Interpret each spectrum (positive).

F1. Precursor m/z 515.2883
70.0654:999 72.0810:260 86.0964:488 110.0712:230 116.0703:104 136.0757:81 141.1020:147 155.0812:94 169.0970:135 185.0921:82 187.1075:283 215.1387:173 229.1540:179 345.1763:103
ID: Small ions: 116.0703 C5H10NO2+, 86.0964 C5H12N+, 72.0810 C4H10N+, 70.0654 C4H8N+. No formula scored well. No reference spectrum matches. Retention 1.7 min.

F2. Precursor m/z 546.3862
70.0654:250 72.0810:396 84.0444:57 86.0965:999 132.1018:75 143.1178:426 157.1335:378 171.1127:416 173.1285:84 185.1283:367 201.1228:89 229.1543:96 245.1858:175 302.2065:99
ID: Small ions: 86.0965 C5H12N+, 84.0444 C4H6NO+, 72.0810 C4H10N+, 70.0654 C4H8N+. No formula scored well. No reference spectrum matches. Retention 1.8 min.

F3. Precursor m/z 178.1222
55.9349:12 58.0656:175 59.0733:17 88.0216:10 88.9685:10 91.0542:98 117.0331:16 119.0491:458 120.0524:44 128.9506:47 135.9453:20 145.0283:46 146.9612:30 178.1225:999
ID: [M]+ of C11H16NO, probably trimethyl(phenacyl)azanium, C[N+](C)(C)CC(=O)c1ccccc1. Confidence 0.75. Retention 1.8 min.
Candidates for C11H16NO [M]+, with the chance of each: 75% trimethyl(phenacyl)azanium, C[N+](C)(C)CC(=O)c1ccccc1 | 25% not listed
Annotated peaks: 58.0656 C3H8N+ dimethyliminium | 91.0542 C7H7+ (loss of C4H9NO) | 119.0491 C8H7O+ from *CC(=O)c1ccccc1 | 178.1225 precursor

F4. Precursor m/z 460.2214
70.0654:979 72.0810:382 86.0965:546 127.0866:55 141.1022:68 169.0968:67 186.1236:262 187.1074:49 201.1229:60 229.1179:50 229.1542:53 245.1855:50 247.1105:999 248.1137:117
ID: Ion C19H34N5O6S+, likely [M+H]+ of C19H33N5O6S; structure open. Confidence 0.88. Retention 1.8 min.
Candidates for C19H33N5O6S [M+H]+, with the chance of each: 18% CSCCC(NC(=O)C1CCCN1C(=O)C(NC(=O)C(N)CC(N)=O)C(C)C)C(=O)O (in silico) | 82% not listed
Annotated peaks: 70.0654 C4H8N+ | 72.0810 C4H10N+ | 86.0965 C5H12N+ | 127.0866 C6H11N2O+ | 141.1022 C7H13N2O+ | 169.0968 C8H13N2O2+ | 186.1236 C8H16N3O2+ | 187.1074 C8H15N2O3+ | 201.1229 C9H17N2O3+ | 229.1179 C10H17N2O4+ | 229.1542 C11H21N2O3+ | 245.1855 C12H25N2O3+

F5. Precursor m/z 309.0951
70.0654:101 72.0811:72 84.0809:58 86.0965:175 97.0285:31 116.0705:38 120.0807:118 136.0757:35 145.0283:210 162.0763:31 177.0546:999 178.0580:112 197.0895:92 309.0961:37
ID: Precursor loses C5H8O4 to 177.0546. Small ions: 86.0965 C5H12N+, 84.0809 C5H10N+, 72.0811 C4H10N+, 70.0654 C4H8N+. No formula scored well. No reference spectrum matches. Retention 1.9 min.

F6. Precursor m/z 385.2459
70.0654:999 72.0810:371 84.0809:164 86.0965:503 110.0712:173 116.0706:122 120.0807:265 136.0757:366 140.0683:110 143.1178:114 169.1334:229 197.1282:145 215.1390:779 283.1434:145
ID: Ion formula probably C18H33N4O5+. Another ion of the same compound would help confirm this. Confidence 0.51. Retention 1.7 min.
Annotated peaks: 70.0654 C4H8N+ | 72.0810 C4H10N+ | 84.0809 C5H10N+ | 86.0965 C5H12N+ | 110.0712 C5H8N3+ | 116.0706 C5H10NO2+ | 136.0757 C8H10NO+ | 140.0683 C5H8N4O+• | 143.1178 C7H15N2O+ | 169.1334 C9H17N2O+ | 197.1282 C10H17N2O2+ | 215.1390 C10H19N2O3+

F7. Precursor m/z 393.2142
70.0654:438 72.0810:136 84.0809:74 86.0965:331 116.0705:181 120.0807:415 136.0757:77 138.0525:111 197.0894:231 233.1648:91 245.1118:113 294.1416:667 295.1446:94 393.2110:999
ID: Small ions: 116.0705 C5H10NO2+, 86.0965 C5H12N+, 84.0809 C5H10N+, 72.0810 C4H10N+, 70.0654 C4H8N+. No formula scored well. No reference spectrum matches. Retention 1.8 min.

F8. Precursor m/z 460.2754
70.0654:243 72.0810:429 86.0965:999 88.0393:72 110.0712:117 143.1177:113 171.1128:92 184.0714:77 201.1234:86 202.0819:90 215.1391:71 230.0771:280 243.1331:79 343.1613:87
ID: Ion formula probably C20H38N5O7+. Confidence 0.53. Retention 1.8 min.
Annotated peaks: 70.0654 C4H8N+ | 72.0810 C4H10N+ | 86.0965 C5H12N+ | 88.0393 C3H6NO2+ | 110.0712 C5H8N3+ | 143.1177 C7H15N2O+ | 171.1128 C8H15N2O2+ | 184.0714 C7H10N3O3+ | 201.1234 C9H17N2O3+ | 202.0819 C7H12N3O4+ | 215.1391 C10H19N2O3+ | 230.0771 C8H12N3O5+ | 243.1331 C11H19N2O4+ | 343.1613 C14H23N4O6+

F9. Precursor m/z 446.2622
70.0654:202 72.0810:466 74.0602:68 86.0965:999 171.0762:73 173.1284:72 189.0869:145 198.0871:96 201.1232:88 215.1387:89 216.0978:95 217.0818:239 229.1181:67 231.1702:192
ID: Ion formula probably C19H36N5O7+. This scan alone may not settle the call. Confidence 0.81. Retention 1.9 min.
Annotated peaks: 70.0654 C4H8N+ | 72.0810 C4H10N+ | 74.0602 C3H8NO+ | 86.0965 C5H12N+ | 171.0762 C7H11N2O3+ | 173.1284 C8H17N2O2+ | 189.0869 C7H13N2O4+ | 198.0871 C8H12N3O3+ | 201.1232 C9H17N2O3+ | 215.1387 C10H19N2O3+ | 216.0978 C8H14N3O4+ | 217.0818 C8H13N2O5+ | 229.1181 C10H17N2O4+ | 231.1702 C11H23N2O3+

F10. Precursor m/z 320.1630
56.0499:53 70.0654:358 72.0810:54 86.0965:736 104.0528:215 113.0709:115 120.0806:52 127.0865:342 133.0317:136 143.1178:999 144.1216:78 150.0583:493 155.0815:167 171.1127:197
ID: Ion formula probably C16H22N3O4+. Confidence 0.72. Retention 1.8 min.
Candidates for C16H21N3O4 [M+H]+, with the chance of each: 13% Pro-Gly-Phe, O=C(CNC(=O)C1CCCN1)NC(Cc1ccccc1)C(=O)O | 8% Phe-Pro-Gly, NC(Cc1ccccc1)C(=O)N1CCCC1C(=O)NCC(=O)O | 6% Gly-Pro-Phe, NCC(=O)N1CCCC1C(=O)NC(Cc1ccccc1)C(=O)O | 73% not listed
Annotated peaks: 56.0499 C3H6N+ | 70.0654 C4H8N+ | 72.0810 C4H10N+ | 86.0965 C5H12N+ | 113.0709 C5H9N2O+ | 127.0865 C6H11N2O+ | 143.1178 C7H15N2O+ | 155.0815 C7H11N2O2+ | 171.1127 C8H15N2O2+

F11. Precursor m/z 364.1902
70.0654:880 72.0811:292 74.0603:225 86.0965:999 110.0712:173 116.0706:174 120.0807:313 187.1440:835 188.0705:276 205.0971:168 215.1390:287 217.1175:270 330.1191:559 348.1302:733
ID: Tentatively Ile-Met-Thr, CCC(C)C(N)C(=O)NC(CCSC)C(=O)NC(C(=O)O)C(C)O or a related isomer (C15H29N3O5S, [M+H]+). Confidence 0.51. Retention 1.8 min.
Annotated peaks: 70.0654 C4H8N+ | 72.0811 C4H10N+ | 74.0603 C3H8NO+ | 86.0965 C5H12N+ | 110.0712 C5H8N3+ | 116.0706 C5H10NO2+ | 187.1440 C9H19N2O2+ | 188.0705 C11H10NO2+ | 215.1390 C10H19N2O3+ | 217.1175 C9H17N2O4+

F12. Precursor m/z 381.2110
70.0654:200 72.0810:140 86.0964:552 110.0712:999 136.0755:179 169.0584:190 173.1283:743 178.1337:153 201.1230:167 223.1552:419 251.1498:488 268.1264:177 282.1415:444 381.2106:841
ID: Ion C16H30N4NaO5+, likely [M+Na]+ of C16H30N4O5; structure open. Confidence 0.77. Retention 1.7 min.
Candidates for C16H30N4O5 [M+Na]+, with the chance of each: 14% Ile-Gln-Val, CCC(C)C(N)C(=O)NC(CCC(N)=O)C(=O)NC(C(=O)O)C(C)C | 3% Leu-Gln-Val, CC(C)CC(N)C(=O)NC(CCC(N)=O)C(=O)NC(C(=O)O)C(C)C | 83% not listed
Annotated peaks: 70.0654 C4H8N+ | 72.0810 C4H10N+ | 86.0964 C5H12N+ | 110.0712 C5H8N3+ | 136.0755 C8H10NO+ | 169.0584 C5H10N2NaO3+ | 173.1283 C8H17N2O2+ | 178.1337 C10H16N3+ | 201.1230 C9H17N2O3+ | 251.1498 C12H19N4O2+ | 268.1264 C10H19N3NaO4+ | 282.1415 C11H21N3NaO4+ (loss of C5H9NO) | 381.2106 precursor

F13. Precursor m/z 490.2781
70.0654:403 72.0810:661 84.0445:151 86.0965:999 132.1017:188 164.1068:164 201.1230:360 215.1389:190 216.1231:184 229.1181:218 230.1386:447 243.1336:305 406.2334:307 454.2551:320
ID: Ion formula probably C22H40N3O9+. This scan alone may not settle the call. Confidence 0.60. Retention 1.8 min.
Annotated peaks: 70.0654 C4H8N+ | 72.0810 C4H10N+ | 84.0445 C4H6NO+ | 86.0965 C5H12N+ | 132.1017 C6H14NO2+ | 164.1068 C10H14NO+ | 201.1230 C9H17N2O3+ | 215.1389 C10H19N2O3+ | 216.1231 C10H18NO4+ | 229.1181 C10H17N2O4+ | 230.1386 C11H20NO4+ | 243.1336 C11H19N2O4+ | 406.2334 C21H32N3O5+ (loss of CH8O4) | 454.2551 C22H36N3O7+ (loss of 2 H2O)

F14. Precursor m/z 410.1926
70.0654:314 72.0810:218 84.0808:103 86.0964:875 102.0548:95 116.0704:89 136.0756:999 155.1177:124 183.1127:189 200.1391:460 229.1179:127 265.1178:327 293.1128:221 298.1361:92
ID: Tentatively Glu-Tyr-Val, CC(C)C(NC(=O)C(Cc1ccc(O)cc1)NC(=O)C(N)CCC(=O)O)C(=O)O or a related isomer (C19H27N3O7, [M+H]+). Confidence 0.52. Retention 1.7 min.
Candidates for C19H27N3O7 [M+H]+, with the chance of each: 14% Tyr-Glu-Val, CC(C)C(NC(=O)C(CCC(=O)O)NC(=O)C(N)Cc1ccc(O)cc1)C(=O)O | 5% Glu-Tyr-Val, CC(C)C(NC(=O)C(Cc1ccc(O)cc1)NC(=O)C(N)CCC(=O)O)C(=O)O | 81% not listed
Annotated peaks: 70.0654 C4H8N+ | 72.0810 C4H10N+ | 84.0808 C5H10N+ | 86.0964 C5H12N+ | 102.0548 C4H8NO2+ | 116.0704 C5H10NO2+ | 136.0756 C8H10NO+ | 155.1177 C8H15N2O+ | 183.1127 C9H15N2O2+ | 200.1391 C9H18N3O2+ | 229.1179 C10H17N2O4+ | 265.1178 C13H17N2O4+ | 293.1128 C14H17N2O5+

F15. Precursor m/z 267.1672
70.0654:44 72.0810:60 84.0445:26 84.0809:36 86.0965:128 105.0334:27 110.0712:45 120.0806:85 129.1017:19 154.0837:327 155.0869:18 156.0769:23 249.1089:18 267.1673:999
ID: Tentatively Leucylleucine, CC(C)CC(N)C(=O)NC(CC(C)C)C(=O)O or a related isomer (C12H24N2O3, [M+Na]+). Likely class: Carboxylic acids and derivatives. Confidence 0.58. Retention 1.8 min.
Candidates for C12H24N2O3 [M+Na]+, with the chance of each: 6% Isoleucylisoleucine, CCC(C)C(N)C(=O)NC(C(=O)O)C(C)CC | 4% H-Ile-Leu-OH, CCC(C)C(N)C(=O)NC(CC(C)C)C(=O)O | 4% Leucylleucine, CC(C)CC(N)C(=O)NC(CC(C)C)C(=O)O | 86% not listed
Annotated peaks: 70.0654 C4H8N+ | 72.0810 C4H10N+ | 84.0445 C4H6NO+ | 84.0809 C5H10N+ | 86.0965 C5H12N+ | 105.0334 C7H5O+ | 129.1017 C6H13N2O+ | 154.0837 C6H13NNaO2+ | 267.1673 precursor

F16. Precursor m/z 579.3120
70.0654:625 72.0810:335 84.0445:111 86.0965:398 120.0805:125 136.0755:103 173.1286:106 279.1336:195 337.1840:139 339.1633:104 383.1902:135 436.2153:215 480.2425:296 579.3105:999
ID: Ion formula probably C30H44N4NaO6+. Another ion of the same compound would help confirm this. Confidence 0.65. Retention 1.9 min.
Annotated peaks: 70.0654 C4H8N+ | 72.0810 C4H10N+ | 84.0445 C4H6NO+ | 86.0965 C5H12N+ | 136.0755 C8H10NO+ | 173.1286 C8H17N2O2+ | 337.1840 C14H26N4NaO4+ | 339.1633 C13H24N4NaO5+ | 579.3105 precursor

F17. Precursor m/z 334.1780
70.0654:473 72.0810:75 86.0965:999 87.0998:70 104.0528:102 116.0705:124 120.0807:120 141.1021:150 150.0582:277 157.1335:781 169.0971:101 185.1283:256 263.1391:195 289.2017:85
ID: Ion formula probably C17H24N3O4+. Confidence 0.64. Retention 1.9 min.
Annotated peaks: 70.0654 C4H8N+ | 72.0810 C4H10N+ | 86.0965 C5H12N+ | 116.0705 C5H10NO2+ | 141.1021 C7H13N2O+ | 157.1335 C8H17N2O+ | 169.0971 C8H13N2O2+ | 185.1283 C9H17N2O2+ | 263.1391 C14H19N2O3+ (loss of C3H5NO)

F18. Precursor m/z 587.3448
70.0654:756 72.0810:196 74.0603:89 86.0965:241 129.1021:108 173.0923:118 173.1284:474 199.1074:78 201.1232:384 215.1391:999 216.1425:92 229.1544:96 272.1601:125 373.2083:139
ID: Small ions: 86.0965 C5H12N+, 74.0603 C3H8NO+, 72.0810 C4H10N+, 70.0654 C4H8N+. No formula scored well. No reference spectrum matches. Retention 1.9 min.

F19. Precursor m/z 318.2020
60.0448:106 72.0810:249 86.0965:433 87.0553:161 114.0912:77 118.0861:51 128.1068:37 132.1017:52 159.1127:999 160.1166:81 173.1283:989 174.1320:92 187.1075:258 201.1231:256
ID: Tentatively Ser-Val-Leu, CC(C)CC(NC(=O)C(NC(=O)C(N)CO)C(C)C)C(=O)O or a related isomer (C14H27N3O5, [M+H]+). Likely class: Carboxylic acids and derivatives. Confidence 0.52. Retention 1.8 min.
Candidates for C14H27N3O5 [M+H]+, with the chance of each: 20% Ser-Val-Ile, CCC(C)C(NC(=O)C(NC(=O)C(N)CO)C(C)C)C(=O)O | 15% Ser-Val-Leu, CC(C)CC(NC(=O)C(NC(=O)C(N)CO)C(C)C)C(=O)O | 7% Ser-Leu-Val, CC(C)CC(NC(=O)C(N)CO)C(=O)NC(C(=O)O)C(C)C | 58% not listed
Annotated peaks: 60.0448 C2H6NO+ | 72.0810 C4H10N+ | 86.0965 C5H12N+ | 87.0553 C3H7N2O+ | 114.0912 C6H12NO+ | 118.0861 C5H12NO2+ | 132.1017 C6H14NO2+ | 159.1127 C7H15N2O2+ | 173.1283 C8H17N2O2+ | 187.1075 C8H15N2O3+ | 201.1231 C9H17N2O3+

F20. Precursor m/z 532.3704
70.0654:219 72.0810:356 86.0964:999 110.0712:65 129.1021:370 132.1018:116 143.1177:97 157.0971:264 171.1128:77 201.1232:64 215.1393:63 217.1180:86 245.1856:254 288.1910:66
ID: Small ions: 86.0964 C5H12N+, 72.0810 C4H10N+, 70.0654 C4H8N+. No formula scored well. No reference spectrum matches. Retention 1.8 min.

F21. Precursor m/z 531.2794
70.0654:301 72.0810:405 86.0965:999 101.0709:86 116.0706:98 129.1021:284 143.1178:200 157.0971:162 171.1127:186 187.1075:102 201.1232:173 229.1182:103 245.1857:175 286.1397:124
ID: Ion C22H39N6O9+, likely [M+H]+ of C22H38N6O9; structure open. This scan alone may not settle the call. Confidence 0.80. Retention 1.8 min.
Annotated peaks: 70.0654 C4H8N+ | 72.0810 C4H10N+ | 86.0965 C5H12N+ | 101.0709 C4H9N2O+ | 116.0706 C5H10NO2+ | 129.1021 C6H13N2O+ | 143.1178 C7H15N2O+ | 157.0971 C7H13N2O2+ | 171.1127 C8H15N2O2+ | 187.1075 C8H15N2O3+ | 201.1232 C9H17N2O3+ | 245.1857 C12H25N2O3+ | 286.1397 C12H20N3O5+

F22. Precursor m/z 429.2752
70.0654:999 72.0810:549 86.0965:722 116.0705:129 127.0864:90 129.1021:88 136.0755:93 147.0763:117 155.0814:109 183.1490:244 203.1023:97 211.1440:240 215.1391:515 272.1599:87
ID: Possibly a dimer of the ion at 215.1391. Small ions: 116.0705 C5H10NO2+, 86.0965 C5H12N+, 72.0810 C4H10N+, 70.0654 C4H8N+. Formula candidates: C25H37N2O4+ (90% of fragment height). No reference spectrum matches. Retention 1.8 min.

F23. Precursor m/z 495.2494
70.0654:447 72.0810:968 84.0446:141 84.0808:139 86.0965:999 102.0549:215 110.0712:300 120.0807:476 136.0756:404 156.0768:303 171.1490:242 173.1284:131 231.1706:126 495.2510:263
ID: Small ions: 102.0549 C4H8NO2+, 86.0965 C5H12N+, 84.0808 C5H10N+, 84.0446 C4H6NO+, 72.0810 C4H10N+, 70.0654 C4H8N+. No formula scored well. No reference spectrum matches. Retention 1.7 min.

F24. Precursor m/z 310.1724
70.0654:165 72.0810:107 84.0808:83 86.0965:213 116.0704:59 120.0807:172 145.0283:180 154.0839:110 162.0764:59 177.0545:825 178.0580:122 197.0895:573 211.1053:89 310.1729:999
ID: Ion C13H25N3NaO4+, likely [M+Na]+ of C13H25N3O4; structure open. Confidence 0.78. Retention 1.8 min.
Annotated peaks: 70.0654 C4H8N+ | 72.0810 C4H10N+ | 84.0808 C5H10N+ | 86.0965 C5H12N+ | 116.0704 C5H10NO2+ | 145.0283 C9H5O2+ | 154.0839 C6H13NNaO2+ | 162.0764 C6H12NO4+ | 197.0895 C7H14N2NaO3+ | 211.1053 C8H16N2NaO3+ (loss of C5H9NO) | 310.1729 precursor

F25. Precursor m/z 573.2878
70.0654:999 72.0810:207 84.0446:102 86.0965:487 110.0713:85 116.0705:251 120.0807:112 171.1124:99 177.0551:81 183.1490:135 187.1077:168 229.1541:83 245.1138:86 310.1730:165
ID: Small ions: 116.0705 C5H10NO2+, 86.0965 C5H12N+, 84.0446 C4H6NO+, 72.0810 C4H10N+, 70.0654 C4H8N+. No formula scored well. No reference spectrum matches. Retention 1.7 min.

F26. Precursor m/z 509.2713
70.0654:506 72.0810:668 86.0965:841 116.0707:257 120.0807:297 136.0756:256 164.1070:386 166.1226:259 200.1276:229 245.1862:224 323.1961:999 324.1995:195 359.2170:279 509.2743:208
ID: Small ions: 116.0707 C5H10NO2+, 86.0965 C5H12N+, 72.0810 C4H10N+, 70.0654 C4H8N+. No formula scored well. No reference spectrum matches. Retention 1.7 min.

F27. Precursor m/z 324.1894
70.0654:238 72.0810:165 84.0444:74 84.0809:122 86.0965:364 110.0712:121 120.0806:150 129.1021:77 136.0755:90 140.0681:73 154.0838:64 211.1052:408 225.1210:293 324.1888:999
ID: Ion C14H27N3NaO4+, likely [M+Na]+ of C14H27N3O4; structure open. Confidence 0.79. Retention 1.7 min.
Annotated peaks: 70.0654 C4H8N+ | 72.0810 C4H10N+ | 84.0444 C4H6NO+ | 84.0809 C5H10N+ | 86.0965 C5H12N+ | 110.0712 C5H8N3+ | 129.1021 C6H13N2O+ | 136.0755 C8H10NO+ | 140.0681 C5H11NNaO2+ | 154.0838 C6H13NNaO2+ | 211.1052 C8H16N2NaO3+ | 225.1210 C9H18N2NaO3+ (loss of C5H9NO) | 324.1888 precursor

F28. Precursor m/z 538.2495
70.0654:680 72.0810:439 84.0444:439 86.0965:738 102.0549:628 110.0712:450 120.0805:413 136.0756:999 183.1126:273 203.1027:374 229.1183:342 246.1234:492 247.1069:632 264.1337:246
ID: Ion C24H36N5O9+, likely [M+H]+ of C24H35N5O9; structure open. Confidence 0.86. Retention 1.8 min.
Candidates for C24H35N5O9 [M+H]+, with the chance of each: 12% CC(C)C(NC(=O)C(CCC(=O)O)NC(=O)C(Cc1ccc(O)cc1)NC(=O)C(N)CCC(N)=O)C(=O)O (in silico) | 88% not listed
Annotated peaks: 70.0654 C4H8N+ | 72.0810 C4H10N+ | 84.0444 C4H6NO+ | 86.0965 C5H12N+ | 102.0549 C4H8NO2+ | 110.0712 C5H8N3+ | 136.0756 C8H10NO+ | 183.1126 C9H15N2O2+ | 203.1027 C8H15N2O4+ | 229.1183 C10H17N2O4+ | 246.1234 C13H16N3O2+ | 247.1069 C13H15N2O3+ | 264.1337 C13H18N3O3+

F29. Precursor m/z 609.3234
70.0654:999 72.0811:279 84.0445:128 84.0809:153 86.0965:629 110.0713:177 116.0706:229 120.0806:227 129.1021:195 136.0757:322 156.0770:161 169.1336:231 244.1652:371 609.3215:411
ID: Small ions: 116.0706 C5H10NO2+, 86.0965 C5H12N+, 84.0809 C5H10N+, 84.0445 C4H6NO+, 72.0811 C4H10N+, 70.0654 C4H8N+. No formula scored well. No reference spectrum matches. Retention 1.9 min.

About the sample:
Source: Mus musculus
Acquired on: Q Exactive
Method: C18 UHPLC, Q Exactive, positive mode
Material: feces
Strain: C57BL/6N
Study: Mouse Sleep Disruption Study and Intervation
Keywords: Sleep Disruption
